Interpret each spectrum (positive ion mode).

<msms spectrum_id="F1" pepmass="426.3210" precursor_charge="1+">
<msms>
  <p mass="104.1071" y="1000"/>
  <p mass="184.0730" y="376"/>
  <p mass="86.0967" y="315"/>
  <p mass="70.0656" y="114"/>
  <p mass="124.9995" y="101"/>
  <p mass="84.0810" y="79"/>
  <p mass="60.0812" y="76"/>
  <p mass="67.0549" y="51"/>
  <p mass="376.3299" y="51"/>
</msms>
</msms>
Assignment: Fragments with one fitting formula: 104.1071 C5H14NO+, 86.0967 C5H12N+, 84.0810 C5H10N+, 70.0656 C4H8N+, 67.0549 C5H7+, 60.0812 C3H10N+. Possible markers: 104.1071 (choline). Formula: undetermined. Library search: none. Eluted at 4.1 min.

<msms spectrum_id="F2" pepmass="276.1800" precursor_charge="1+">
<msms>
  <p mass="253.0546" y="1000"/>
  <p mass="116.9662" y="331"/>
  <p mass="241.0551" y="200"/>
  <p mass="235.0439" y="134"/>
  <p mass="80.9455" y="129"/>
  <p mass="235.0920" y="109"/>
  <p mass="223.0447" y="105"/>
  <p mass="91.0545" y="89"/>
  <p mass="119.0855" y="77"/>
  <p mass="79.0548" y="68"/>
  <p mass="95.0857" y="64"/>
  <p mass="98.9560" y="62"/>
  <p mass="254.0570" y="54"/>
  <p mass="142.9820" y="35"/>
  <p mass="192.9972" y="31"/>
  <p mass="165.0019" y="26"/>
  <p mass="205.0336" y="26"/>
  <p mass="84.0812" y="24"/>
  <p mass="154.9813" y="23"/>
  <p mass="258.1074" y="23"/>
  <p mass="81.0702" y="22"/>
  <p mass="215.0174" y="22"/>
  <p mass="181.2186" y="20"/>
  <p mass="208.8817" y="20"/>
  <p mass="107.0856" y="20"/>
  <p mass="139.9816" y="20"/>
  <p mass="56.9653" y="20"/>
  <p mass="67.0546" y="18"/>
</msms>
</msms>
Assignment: Fragments with one fitting formula: 95.0857 C7H11+, 91.0545 C7H7+, 79.0548 C6H7+. Formula: undetermined. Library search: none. Eluted at 4.1 min.

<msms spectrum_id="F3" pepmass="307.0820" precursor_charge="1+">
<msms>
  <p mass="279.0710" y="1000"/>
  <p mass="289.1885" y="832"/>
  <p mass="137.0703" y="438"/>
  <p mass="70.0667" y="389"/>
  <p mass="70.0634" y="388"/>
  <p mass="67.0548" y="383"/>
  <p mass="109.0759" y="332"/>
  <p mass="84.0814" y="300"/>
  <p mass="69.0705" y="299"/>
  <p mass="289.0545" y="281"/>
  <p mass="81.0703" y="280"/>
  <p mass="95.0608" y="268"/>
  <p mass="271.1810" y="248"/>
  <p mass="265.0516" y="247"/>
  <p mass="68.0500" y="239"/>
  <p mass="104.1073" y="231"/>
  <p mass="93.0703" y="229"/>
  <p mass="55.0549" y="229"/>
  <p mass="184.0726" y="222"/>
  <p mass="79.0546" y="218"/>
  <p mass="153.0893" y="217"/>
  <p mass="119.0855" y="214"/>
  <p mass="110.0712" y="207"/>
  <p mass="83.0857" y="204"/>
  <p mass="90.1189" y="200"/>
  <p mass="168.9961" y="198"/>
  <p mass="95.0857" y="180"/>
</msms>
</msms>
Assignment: Fragments with one fitting formula: 104.1073 C5H14NO+, 95.0857 C7H11+, 95.0608 C5H7N2+, 93.0703 C7H9+, 84.0814 C5H10N+, 83.0857 C6H11+, 81.0703 C6H9+, 79.0546 C6H7+, 70.0667 C4H8N+, 69.0705 C5H9+, 68.0500 C4H6N+, 67.0548 C5H7+, 55.0549 C4H7+. Possible markers: 104.1073 (choline), 84.0814 (lysine or pipecolate immonium), 70.0667 (proline immonium). Formula: undetermined. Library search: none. Eluted at 4.1 min.

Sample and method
Organism or sample type: Papio
MS platform: Q Exactive
Preparation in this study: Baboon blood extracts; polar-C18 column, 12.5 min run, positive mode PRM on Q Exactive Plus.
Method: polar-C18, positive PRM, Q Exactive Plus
Material: blood
Title: Massive UTEP BB Pos PRM 04192019
